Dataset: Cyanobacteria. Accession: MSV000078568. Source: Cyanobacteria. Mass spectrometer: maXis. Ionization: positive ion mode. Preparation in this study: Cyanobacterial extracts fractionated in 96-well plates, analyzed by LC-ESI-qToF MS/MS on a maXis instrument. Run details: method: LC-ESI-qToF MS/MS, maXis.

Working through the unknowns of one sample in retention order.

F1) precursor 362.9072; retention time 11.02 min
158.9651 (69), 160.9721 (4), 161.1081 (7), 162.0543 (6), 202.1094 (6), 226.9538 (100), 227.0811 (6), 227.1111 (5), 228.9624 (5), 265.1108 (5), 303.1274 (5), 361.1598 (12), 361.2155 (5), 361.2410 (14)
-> Likely inorganic or metal-containing ion. Confidence 0.80.

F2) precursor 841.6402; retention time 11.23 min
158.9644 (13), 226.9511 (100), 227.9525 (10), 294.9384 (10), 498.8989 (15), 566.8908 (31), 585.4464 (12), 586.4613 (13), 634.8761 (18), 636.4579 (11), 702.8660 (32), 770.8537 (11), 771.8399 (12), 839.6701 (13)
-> Ion formula probably C47H90N2O8P+. This ion alone may not settle the call.

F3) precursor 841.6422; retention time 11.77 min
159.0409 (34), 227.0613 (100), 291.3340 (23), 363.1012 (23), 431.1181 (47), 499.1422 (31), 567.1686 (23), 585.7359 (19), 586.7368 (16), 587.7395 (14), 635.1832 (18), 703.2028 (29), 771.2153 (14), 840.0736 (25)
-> Ion formula probably C47H90N2O8P+. This ion alone may not settle the call.

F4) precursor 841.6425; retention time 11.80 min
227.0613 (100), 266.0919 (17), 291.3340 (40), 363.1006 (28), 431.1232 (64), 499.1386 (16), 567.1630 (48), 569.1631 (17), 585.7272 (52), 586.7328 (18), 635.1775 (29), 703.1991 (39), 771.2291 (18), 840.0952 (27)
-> Ion formula probably C47H90N2O8P+. This ion alone may not settle the call.
